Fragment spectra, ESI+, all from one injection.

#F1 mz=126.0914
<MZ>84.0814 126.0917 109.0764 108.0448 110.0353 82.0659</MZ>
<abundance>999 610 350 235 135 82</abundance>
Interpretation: Ion formula probably C7H12NO+. Estimated probability 0.85. The spectrum may be mixed. Retention time: 18.0 min. CE 35.
Peaks:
  82.0659 C5H8N+ (C2H4O lost)
  84.0814 C5H10N+ (C2H2O lost)
  126.0917 C7H12NO+ precursor

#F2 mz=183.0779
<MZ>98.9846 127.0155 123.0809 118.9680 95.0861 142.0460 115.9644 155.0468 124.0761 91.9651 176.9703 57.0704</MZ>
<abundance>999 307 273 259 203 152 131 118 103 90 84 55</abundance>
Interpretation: [M+H]+ of C6H15O4P; a weak lead is Triethyl phosphate, CCOP(=O)(OCC)OCC or something close to it. Class: Organic phosphoric acids and derivatives. Estimated probability 0.64. The spectrum may be mixed. Retention time: 18.1 min. CE 35.
Ranked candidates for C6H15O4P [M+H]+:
  37% Triethyl phosphate, CCOP(=O)(OCC)OCC
  63% other
Peaks:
  57.0704 C4H9+ (C2H7O4P lost)
  98.9846 H4O4P+ (C6H12 lost)
  127.0155 C2H8O4P+ (C4H8 lost)
  155.0468 C4H12O4P+ (C2H4 lost)

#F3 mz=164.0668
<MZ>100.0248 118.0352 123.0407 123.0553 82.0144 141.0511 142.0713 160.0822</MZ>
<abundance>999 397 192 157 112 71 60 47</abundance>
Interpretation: Reads as magnesium adduct ion (MgC6H10N3O+). Estimated probability 0.56. Retention time: 18.1 min. CE 35.

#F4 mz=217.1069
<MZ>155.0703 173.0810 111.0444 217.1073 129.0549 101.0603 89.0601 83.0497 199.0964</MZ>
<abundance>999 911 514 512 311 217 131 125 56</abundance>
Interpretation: [M+H]+ of C10H16O5; best candidate, uncertain: Lactone G (AA-DEG), O=C1CCCCC(=O)OCCOCCO1. Estimated probability 0.62. Retention time: 18.1 min. CE 35.
Ranked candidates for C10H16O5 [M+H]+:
  62% Lactone G (AA-DEG), O=C1CCCCC(=O)OCCOCCO1
  38% other
Peaks:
  83.0497 C5H7O+ (C5H10O4 lost)
  89.0601 C4H9O2+ (C6H8O3 lost)
  101.0603 C5H9O2+ (C5H8O3 lost)
  111.0444 C6H7O2+ (C4H10O3 lost)
  129.0549 C6H9O3+ (C4H8O2 lost)
  155.0703 C8H11O3+ (C2H6O2 lost)
  173.0810 C8H13O4+ (C2H4O lost)
  199.0964 C10H15O4+ (H2O lost)
  217.1073 C10H17O5+ precursor

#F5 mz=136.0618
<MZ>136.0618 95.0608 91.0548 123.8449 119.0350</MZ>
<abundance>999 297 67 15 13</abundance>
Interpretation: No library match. No confident formula. Fragments with one fitting formula: 95.0608 C5H7N2+, 91.0548 C7H7+. Possible markers: 91.0548 (benzyl or tropylium). Retention time: 18.2 min. CE 35.

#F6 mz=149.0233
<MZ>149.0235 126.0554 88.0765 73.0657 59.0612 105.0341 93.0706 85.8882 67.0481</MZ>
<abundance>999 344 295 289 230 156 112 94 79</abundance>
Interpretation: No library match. No confident formula. Losses from the precursor: CO2 to 105.0341. The spectrum may be mixed. Retention time: 18.2 min. CE 35.

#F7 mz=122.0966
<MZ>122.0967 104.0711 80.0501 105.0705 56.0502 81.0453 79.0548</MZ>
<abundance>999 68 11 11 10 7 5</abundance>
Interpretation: The ion is C8H12N+. Retention time: 18.3 min. CE 35.

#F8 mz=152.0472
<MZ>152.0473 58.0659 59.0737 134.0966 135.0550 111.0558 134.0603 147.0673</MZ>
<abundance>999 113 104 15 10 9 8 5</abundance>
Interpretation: [M+K]+ of C6H11NO; best candidate, uncertain: Caprolactam, OC1=NCCCCC1. Another ion of the same compound would help confirm this. Estimated probability 0.53. Retention time: 18.3 min. CE 35.
Peaks:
  58.0659 C3H8N+ (C3H3KO lost)
  152.0473 C6H11KNO+ precursor

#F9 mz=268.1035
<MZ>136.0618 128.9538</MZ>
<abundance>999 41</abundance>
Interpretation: The ion is C10H14N5O4+. This scan alone may not settle the call. Estimated probability 0.90. Retention time: 18.4 min. CE 35.
Ranked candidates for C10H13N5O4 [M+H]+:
  22% Adenosine, Nc1ncnc2c1ncn2C1OC(CO)C(O)C1O
  4% 2-(hydroxymethyl)-5-(2-imino-1H-purin-9-yl)oxolane-3,4-diol, N=c1nc2c(c[nH]1)ncn2C1OC(CO)C(O)C1O
  3% 2-(6-aminopurin-9-yl)-5-methoxyoxolane-3,4-diol, COC1OC(n2cnc3c(N)ncnc32)C(O)C1O
  3% Nc1nncc2c1ncn2C1OC(CO)C(O)C1O
  68% other

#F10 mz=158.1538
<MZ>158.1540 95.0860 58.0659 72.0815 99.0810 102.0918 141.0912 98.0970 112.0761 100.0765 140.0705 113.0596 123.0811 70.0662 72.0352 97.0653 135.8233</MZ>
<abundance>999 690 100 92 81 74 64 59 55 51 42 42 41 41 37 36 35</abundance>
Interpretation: C9H20NO+; most likely C9H19NO as [M+H]+. No structure assigned. Estimated probability 0.71. Retention time: 18.4 min. CE 35.
Peaks:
  58.0659 C3H8N+ (C6H12O lost)
  70.0662 C4H8N+ (C5H12O lost)
  72.0815 C4H10N+ (C5H10O lost)
  95.0860 C7H11+ (C2H9NO lost)
  98.0970 C6H12N+ (C3H8O lost)
  99.0810 C6H11O+ (C3H9N lost)
  100.0765 C5H10NO+ (C4H10 lost)
  102.0918 C5H12NO+ (C4H8 lost)
  158.1540 C9H20NO+ precursor

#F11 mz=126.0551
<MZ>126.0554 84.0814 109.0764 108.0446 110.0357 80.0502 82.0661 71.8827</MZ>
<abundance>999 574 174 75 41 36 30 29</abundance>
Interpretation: C6H8NO2+; most likely C6H7NO2 as [M+H]+. No structure assigned. The spectrum may be mixed. Retention time: 18.4 min. CE 35.

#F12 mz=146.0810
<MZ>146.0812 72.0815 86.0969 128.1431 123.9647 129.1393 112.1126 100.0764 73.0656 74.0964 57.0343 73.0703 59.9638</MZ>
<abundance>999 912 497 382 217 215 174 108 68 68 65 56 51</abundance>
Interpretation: C6H12NO3+; most likely C6H11NO3 as [M+H]+. No structure assigned. Estimated probability 0.79. The spectrum may be mixed. Retention time: 18.5 min. CE 35.
Peaks:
  57.0343 C3H5O+ (C3H7NO2 lost)
  72.0815 C4H10N+ (C2H2O3 lost)
  73.0656 C4H9O+ (C2H3NO2 lost)
  74.0964 C4H12N+ (C2O3 lost)
  100.0764 C5H10NO+ (CH2O2 lost)
  146.0812 C6H12NO3+ precursor

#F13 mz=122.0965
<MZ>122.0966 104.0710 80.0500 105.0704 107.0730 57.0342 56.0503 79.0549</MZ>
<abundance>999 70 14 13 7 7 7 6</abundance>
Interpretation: The ion is C8H12N+. Retention time: 18.8 min. CE 35.

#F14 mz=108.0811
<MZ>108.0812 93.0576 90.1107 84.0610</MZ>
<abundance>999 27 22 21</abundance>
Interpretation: C7H10N+; most likely C7H9N as [M+H]+. No structure assigned. Retention time: 18.8 min. CE 35.

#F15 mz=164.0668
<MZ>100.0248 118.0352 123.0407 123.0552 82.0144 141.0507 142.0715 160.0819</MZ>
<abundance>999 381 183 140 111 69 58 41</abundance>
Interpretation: Reads as magnesium adduct ion (MgC6H10N3O+). Estimated probability 0.56. Retention time: 18.8 min. CE 35.

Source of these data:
Sample: blank injection
